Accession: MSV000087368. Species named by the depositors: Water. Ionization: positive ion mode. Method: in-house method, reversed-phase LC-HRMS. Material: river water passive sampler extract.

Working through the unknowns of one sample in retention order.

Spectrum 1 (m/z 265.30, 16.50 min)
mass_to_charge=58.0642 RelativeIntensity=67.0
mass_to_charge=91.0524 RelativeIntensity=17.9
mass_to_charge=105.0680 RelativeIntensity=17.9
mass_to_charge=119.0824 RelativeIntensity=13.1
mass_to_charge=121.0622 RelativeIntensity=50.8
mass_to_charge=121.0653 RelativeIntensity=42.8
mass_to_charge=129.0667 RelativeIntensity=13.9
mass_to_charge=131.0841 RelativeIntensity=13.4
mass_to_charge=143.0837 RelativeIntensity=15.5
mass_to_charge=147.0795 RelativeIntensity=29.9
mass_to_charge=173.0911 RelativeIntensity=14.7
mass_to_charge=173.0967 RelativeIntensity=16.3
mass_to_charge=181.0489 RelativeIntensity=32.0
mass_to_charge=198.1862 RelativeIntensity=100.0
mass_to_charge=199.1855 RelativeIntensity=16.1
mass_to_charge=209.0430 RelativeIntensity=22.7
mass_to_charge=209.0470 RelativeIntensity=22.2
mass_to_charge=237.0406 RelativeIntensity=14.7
No formula scored well. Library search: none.

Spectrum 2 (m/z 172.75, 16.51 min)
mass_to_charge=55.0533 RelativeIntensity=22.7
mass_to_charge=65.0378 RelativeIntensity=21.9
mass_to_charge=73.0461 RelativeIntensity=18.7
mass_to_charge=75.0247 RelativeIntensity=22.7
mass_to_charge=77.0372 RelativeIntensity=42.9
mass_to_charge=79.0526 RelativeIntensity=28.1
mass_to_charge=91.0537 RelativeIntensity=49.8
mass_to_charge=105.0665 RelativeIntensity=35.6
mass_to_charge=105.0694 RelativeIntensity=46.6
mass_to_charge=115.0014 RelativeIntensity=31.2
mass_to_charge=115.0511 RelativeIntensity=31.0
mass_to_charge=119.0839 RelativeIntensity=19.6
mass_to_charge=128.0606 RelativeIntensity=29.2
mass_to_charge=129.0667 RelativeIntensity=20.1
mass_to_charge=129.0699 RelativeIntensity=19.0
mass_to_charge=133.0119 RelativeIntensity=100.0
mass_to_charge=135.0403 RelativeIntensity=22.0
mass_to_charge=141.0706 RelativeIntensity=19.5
No formula scored well. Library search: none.

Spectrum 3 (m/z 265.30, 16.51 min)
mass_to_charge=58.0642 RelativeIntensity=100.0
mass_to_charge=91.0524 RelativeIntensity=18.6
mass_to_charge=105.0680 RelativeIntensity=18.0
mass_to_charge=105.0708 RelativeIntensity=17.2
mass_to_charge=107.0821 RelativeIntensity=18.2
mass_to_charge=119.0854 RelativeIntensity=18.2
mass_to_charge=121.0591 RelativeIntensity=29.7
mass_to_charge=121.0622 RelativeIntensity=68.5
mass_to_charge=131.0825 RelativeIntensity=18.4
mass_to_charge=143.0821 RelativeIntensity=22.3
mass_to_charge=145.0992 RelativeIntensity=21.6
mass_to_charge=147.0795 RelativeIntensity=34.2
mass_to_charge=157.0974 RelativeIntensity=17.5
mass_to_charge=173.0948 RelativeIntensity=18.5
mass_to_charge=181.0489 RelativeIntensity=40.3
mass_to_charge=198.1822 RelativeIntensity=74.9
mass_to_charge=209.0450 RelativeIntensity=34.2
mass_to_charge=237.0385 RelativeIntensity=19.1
No formula scored well. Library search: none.

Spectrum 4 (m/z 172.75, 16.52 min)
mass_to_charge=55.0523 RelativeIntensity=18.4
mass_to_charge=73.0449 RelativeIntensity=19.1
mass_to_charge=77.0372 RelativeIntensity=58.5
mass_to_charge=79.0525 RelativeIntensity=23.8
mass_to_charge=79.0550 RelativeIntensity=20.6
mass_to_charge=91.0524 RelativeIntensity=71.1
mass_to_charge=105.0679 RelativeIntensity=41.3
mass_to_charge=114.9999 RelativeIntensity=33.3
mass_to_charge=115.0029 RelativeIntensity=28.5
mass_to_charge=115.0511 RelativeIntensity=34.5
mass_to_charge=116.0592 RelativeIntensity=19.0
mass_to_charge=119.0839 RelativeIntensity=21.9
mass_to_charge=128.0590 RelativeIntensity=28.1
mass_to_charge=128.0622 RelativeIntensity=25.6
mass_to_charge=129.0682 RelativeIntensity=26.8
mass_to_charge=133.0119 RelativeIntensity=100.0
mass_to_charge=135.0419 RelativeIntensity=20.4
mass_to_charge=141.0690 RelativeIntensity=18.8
No formula scored well. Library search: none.

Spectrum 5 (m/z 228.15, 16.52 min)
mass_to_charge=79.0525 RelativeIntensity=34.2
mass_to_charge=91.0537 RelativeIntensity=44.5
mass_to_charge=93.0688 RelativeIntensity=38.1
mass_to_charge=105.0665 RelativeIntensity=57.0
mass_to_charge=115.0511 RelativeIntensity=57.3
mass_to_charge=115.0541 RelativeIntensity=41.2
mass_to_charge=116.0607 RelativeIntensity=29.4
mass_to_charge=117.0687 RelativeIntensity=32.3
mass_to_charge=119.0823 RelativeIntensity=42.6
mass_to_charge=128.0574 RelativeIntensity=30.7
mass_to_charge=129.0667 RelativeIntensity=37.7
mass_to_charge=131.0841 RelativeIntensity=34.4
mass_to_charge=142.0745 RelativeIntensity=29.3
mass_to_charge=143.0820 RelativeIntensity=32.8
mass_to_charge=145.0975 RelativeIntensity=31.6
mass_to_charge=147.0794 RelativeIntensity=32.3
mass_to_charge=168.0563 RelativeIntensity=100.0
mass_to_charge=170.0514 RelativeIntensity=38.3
Small ions: 115.0541 C9H7+. No formula scored well. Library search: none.

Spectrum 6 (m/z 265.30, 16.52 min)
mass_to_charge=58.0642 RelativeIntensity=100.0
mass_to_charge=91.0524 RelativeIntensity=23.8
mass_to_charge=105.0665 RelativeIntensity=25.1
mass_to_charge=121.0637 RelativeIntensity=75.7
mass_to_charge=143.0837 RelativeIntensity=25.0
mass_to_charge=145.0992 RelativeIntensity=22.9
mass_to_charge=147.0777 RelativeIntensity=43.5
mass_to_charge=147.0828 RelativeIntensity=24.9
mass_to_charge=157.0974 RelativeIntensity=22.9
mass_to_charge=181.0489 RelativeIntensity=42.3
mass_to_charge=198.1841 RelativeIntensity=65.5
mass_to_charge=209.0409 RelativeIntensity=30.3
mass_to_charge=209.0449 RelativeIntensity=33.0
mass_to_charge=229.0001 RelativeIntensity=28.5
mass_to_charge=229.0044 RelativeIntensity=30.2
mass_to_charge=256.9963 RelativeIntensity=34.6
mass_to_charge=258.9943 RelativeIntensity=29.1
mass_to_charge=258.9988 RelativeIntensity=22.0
No formula scored well. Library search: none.

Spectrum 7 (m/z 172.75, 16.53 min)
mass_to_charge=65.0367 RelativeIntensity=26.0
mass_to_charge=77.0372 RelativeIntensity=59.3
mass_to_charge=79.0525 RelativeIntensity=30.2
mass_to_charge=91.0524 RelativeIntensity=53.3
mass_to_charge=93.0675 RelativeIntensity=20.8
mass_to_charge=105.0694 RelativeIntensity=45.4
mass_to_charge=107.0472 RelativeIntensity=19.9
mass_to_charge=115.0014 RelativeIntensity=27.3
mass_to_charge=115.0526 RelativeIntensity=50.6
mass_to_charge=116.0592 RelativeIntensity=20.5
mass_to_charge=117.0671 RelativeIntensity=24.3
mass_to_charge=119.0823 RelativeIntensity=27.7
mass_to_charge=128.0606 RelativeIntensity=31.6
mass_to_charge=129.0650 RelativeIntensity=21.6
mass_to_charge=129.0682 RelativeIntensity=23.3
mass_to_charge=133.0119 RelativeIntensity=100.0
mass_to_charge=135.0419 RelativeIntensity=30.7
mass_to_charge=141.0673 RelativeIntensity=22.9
No formula scored well. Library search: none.

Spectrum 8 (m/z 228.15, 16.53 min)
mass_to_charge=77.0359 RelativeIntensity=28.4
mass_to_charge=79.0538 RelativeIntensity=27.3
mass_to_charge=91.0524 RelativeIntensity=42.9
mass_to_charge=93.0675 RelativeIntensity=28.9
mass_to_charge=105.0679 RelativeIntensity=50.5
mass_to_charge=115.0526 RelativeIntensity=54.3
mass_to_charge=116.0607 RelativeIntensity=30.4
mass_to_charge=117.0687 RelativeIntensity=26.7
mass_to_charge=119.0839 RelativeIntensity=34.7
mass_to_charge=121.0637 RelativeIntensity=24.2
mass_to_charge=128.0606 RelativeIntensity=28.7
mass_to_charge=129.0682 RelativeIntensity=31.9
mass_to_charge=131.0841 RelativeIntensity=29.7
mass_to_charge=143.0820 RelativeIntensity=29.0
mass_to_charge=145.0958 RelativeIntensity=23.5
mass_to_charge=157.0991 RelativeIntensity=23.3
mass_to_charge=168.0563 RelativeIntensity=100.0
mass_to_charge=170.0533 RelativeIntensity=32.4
No formula scored well. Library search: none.

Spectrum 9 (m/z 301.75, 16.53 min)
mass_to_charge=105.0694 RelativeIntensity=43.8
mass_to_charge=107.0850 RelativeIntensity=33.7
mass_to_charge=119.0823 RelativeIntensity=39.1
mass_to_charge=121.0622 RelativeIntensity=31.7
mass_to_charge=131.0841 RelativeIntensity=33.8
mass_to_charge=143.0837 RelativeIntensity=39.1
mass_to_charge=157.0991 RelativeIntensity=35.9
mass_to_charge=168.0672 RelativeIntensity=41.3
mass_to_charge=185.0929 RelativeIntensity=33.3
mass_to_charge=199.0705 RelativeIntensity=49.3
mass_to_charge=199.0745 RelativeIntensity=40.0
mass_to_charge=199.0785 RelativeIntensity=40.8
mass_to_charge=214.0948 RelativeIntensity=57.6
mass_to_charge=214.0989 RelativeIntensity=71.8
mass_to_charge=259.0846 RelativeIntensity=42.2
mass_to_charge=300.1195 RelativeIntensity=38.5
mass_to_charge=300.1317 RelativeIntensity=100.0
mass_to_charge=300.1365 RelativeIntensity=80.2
No formula scored well. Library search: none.

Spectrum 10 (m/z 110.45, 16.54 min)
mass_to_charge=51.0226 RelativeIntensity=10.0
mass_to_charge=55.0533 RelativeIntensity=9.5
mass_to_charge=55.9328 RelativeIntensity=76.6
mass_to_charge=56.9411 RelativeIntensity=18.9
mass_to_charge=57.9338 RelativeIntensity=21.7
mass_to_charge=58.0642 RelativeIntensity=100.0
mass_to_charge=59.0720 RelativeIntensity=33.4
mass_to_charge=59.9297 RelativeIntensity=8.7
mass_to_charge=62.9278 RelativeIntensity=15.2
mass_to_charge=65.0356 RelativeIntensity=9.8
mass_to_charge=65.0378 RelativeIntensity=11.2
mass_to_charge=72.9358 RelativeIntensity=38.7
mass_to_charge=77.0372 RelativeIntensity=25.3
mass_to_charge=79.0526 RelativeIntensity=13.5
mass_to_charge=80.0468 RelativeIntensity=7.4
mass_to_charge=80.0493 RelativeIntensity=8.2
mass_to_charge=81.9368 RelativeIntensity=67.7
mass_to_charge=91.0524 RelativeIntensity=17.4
No formula scored well. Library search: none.

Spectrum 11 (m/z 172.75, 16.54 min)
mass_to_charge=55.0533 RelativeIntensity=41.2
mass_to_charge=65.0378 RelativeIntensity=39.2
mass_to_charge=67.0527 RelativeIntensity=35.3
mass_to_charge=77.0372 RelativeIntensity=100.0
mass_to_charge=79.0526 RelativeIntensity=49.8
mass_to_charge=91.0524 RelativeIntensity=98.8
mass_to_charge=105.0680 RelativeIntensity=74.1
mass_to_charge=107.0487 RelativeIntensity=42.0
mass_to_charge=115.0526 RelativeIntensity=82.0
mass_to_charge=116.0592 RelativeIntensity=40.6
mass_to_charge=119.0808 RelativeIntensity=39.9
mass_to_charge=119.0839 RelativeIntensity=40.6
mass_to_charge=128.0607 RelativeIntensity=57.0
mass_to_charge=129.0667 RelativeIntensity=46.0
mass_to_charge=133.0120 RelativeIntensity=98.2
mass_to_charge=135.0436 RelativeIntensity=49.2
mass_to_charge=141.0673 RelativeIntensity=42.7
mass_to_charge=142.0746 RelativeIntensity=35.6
No formula scored well. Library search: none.

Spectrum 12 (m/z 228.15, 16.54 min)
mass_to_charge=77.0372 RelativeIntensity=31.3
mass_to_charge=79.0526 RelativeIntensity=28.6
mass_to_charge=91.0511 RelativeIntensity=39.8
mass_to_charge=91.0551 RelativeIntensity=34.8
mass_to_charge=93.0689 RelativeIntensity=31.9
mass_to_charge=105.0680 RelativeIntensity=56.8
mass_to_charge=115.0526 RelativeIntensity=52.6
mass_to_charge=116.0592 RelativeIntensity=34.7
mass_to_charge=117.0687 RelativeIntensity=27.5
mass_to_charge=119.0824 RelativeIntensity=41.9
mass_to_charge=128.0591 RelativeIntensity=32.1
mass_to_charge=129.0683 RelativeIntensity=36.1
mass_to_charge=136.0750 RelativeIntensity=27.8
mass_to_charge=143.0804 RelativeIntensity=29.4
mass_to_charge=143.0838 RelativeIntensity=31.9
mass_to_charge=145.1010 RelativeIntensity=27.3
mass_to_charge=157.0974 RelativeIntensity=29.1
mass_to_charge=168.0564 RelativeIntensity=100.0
No formula scored well. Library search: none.

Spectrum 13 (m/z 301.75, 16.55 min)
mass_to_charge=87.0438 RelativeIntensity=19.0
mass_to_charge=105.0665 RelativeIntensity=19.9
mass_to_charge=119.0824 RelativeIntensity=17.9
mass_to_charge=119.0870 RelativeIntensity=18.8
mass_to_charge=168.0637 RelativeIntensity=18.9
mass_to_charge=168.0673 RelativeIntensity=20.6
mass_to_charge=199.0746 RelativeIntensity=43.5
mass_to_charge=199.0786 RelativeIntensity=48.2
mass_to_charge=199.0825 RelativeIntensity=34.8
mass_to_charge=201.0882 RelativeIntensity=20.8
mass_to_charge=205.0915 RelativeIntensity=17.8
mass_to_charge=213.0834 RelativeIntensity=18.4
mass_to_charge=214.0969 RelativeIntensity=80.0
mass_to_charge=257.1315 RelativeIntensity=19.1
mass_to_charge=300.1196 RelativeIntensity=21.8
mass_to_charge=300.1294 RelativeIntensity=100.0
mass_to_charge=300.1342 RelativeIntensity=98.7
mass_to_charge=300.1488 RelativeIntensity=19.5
Small ions: 87.0438 C4H7O2+. No formula scored well. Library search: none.

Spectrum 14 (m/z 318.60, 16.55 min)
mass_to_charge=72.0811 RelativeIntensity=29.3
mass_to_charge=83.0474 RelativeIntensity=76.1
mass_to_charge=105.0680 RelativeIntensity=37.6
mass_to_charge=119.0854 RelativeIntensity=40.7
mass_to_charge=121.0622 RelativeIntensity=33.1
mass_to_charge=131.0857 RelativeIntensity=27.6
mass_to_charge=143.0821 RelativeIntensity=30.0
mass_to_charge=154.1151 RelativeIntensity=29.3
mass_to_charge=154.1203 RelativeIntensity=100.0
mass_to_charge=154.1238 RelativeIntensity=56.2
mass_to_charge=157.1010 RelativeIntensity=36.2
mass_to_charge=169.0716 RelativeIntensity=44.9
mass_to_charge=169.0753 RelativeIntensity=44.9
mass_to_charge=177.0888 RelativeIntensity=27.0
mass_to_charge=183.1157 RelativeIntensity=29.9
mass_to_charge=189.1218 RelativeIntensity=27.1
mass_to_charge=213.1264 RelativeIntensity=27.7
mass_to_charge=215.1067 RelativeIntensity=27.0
Small ions: 72.0811 C4H10N+. No formula scored well. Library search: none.

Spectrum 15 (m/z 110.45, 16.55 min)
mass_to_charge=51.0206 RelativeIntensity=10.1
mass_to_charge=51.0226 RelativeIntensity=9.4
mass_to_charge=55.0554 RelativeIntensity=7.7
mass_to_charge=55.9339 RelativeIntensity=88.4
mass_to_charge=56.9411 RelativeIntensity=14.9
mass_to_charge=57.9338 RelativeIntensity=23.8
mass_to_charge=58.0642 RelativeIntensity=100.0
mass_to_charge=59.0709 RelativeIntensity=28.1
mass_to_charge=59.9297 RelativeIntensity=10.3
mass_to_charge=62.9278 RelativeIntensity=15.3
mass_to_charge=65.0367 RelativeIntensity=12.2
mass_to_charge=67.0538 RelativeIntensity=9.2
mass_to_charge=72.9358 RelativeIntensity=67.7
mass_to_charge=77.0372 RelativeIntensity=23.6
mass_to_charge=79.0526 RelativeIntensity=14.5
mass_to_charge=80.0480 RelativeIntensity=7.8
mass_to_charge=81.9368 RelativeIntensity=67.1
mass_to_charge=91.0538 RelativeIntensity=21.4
No formula scored well. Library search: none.

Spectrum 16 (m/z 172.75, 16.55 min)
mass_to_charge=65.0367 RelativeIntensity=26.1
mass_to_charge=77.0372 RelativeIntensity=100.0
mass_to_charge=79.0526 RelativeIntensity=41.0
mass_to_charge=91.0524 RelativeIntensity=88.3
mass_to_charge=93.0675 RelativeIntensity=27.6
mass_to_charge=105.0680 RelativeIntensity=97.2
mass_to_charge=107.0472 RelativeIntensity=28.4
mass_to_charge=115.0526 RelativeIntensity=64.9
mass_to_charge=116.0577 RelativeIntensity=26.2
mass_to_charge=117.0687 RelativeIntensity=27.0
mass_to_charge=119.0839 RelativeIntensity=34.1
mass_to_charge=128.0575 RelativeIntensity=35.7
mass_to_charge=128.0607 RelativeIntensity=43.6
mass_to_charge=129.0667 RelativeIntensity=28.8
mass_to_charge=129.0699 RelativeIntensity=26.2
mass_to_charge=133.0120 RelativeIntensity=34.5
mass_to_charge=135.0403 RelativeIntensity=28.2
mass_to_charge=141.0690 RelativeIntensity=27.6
No formula scored well. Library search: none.

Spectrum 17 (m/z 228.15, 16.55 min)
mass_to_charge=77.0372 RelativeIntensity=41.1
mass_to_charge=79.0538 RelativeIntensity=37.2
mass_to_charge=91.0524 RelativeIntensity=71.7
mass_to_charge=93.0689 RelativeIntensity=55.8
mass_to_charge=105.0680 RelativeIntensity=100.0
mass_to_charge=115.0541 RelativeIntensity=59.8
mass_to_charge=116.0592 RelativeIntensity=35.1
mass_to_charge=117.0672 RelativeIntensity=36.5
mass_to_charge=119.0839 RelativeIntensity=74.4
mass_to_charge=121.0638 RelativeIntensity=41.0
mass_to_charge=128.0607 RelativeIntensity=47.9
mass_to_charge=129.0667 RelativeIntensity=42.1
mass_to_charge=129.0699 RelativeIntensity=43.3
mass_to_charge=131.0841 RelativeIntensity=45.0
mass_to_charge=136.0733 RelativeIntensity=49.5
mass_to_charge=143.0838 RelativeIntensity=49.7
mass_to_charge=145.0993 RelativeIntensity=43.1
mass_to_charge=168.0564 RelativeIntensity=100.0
Small ions: 129.0699 C10H9+, 115.0541 C9H7+, 79.0538 C6H7+. No formula scored well. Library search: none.

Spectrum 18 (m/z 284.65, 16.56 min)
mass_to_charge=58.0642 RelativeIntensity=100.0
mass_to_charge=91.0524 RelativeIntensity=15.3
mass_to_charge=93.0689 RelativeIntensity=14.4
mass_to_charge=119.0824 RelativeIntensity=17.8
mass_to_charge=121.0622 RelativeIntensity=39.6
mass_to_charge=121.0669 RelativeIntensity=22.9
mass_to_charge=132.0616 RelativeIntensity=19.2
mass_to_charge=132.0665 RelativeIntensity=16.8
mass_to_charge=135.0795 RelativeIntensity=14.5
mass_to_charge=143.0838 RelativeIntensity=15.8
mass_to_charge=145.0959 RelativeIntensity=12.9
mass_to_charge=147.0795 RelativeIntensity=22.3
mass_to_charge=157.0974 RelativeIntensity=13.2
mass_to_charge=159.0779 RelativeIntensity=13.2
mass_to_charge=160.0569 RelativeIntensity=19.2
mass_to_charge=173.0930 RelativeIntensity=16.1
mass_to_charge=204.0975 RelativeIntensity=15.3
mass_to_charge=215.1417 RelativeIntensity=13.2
No formula scored well. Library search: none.

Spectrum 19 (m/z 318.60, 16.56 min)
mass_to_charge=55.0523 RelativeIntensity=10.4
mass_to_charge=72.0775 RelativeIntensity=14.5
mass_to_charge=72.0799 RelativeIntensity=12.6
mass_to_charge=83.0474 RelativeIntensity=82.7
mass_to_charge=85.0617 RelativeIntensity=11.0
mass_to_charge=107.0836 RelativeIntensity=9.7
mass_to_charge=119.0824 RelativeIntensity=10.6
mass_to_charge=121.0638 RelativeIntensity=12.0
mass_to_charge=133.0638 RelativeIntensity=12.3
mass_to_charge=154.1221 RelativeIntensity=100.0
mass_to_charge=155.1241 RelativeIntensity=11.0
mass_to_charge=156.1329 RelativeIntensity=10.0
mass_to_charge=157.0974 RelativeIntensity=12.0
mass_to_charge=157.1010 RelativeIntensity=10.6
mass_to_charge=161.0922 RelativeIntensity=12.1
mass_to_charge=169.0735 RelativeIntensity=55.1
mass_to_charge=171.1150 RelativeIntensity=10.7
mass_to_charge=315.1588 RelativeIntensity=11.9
No formula scored well. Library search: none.

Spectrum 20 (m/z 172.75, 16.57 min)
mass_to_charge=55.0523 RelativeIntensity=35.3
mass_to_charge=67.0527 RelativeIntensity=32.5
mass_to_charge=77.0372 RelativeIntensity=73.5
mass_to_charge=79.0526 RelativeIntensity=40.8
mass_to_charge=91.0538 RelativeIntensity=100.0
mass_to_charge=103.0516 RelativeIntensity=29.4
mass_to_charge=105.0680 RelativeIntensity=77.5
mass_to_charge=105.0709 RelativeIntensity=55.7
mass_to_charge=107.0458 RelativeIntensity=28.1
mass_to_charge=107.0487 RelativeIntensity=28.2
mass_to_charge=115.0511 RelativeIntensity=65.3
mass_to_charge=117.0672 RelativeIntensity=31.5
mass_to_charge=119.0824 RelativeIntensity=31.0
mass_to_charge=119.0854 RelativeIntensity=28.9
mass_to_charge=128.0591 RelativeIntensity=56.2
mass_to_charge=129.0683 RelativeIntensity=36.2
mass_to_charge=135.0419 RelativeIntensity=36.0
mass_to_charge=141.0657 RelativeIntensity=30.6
No formula scored well. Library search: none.

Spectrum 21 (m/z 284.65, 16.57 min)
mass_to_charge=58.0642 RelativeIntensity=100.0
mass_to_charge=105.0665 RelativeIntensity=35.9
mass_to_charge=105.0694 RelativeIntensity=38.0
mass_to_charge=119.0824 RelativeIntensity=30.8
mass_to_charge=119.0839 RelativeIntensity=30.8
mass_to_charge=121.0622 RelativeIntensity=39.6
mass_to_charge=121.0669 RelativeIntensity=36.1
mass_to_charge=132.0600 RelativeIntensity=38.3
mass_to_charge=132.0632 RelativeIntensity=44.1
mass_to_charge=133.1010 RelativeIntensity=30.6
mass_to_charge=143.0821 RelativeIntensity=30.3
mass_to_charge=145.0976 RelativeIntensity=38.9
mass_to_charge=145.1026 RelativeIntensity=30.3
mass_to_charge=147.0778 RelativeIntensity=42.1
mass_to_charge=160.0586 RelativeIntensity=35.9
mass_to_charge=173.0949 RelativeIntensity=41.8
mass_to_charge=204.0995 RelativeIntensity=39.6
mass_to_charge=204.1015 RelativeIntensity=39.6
No formula scored well. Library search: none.

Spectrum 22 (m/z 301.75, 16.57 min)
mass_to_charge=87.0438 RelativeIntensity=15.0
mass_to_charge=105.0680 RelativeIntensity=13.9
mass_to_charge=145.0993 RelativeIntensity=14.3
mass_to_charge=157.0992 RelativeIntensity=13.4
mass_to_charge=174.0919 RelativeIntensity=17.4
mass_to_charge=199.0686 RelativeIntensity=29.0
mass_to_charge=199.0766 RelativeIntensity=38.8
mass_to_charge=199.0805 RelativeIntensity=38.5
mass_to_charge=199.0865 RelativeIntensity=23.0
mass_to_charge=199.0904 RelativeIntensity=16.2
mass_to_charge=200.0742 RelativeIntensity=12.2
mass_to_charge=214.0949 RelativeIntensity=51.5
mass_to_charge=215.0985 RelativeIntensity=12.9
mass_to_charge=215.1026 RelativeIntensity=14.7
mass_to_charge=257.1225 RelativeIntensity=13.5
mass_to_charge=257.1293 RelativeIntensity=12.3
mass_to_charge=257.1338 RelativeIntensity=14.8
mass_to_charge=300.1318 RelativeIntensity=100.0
Small ions: 87.0438 C4H7O2+. No formula scored well. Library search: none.

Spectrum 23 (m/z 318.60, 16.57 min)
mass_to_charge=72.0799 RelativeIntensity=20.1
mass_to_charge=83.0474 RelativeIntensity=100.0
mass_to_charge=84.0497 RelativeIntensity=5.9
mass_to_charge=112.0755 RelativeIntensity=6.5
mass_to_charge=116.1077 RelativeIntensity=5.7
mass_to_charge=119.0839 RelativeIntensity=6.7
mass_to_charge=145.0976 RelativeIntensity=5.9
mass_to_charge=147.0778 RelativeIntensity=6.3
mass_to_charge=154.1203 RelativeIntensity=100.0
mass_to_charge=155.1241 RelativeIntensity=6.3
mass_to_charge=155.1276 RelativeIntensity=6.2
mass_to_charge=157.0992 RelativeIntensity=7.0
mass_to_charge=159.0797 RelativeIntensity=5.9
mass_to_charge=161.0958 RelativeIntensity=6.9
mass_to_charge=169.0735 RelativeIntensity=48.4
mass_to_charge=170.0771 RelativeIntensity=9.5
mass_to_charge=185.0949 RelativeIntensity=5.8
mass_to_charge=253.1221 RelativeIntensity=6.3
Small ions: 112.0755 C6H10NO+. No formula scored well. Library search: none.

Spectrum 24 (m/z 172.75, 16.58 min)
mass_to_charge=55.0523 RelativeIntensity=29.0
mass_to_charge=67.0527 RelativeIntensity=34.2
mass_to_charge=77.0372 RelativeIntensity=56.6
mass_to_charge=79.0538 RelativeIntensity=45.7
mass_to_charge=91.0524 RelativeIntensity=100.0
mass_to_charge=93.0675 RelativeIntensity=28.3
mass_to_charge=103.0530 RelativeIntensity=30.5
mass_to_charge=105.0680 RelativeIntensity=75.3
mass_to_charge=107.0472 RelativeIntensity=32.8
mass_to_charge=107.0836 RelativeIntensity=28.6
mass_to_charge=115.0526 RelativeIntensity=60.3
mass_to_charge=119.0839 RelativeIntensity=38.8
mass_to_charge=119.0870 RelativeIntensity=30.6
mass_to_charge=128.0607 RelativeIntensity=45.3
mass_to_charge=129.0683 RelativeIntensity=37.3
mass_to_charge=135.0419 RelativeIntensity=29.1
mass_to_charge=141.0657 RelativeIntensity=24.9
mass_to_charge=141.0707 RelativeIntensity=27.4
No formula scored well. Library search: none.

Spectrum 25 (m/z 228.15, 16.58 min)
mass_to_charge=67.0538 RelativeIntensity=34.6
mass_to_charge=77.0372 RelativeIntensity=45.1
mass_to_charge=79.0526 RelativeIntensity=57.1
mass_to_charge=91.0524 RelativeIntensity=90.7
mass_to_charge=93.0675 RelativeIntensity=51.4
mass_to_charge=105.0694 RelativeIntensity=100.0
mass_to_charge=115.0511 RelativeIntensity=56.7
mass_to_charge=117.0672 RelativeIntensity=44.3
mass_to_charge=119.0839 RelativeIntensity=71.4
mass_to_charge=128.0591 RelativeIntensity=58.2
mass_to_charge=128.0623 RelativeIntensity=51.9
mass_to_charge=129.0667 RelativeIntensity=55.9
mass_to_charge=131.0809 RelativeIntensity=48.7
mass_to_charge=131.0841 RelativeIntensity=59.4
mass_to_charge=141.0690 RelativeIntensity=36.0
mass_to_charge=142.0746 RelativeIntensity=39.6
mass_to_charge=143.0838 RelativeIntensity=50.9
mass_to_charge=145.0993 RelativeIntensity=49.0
Small ions: 67.0538 C5H7+. No formula scored well. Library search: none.
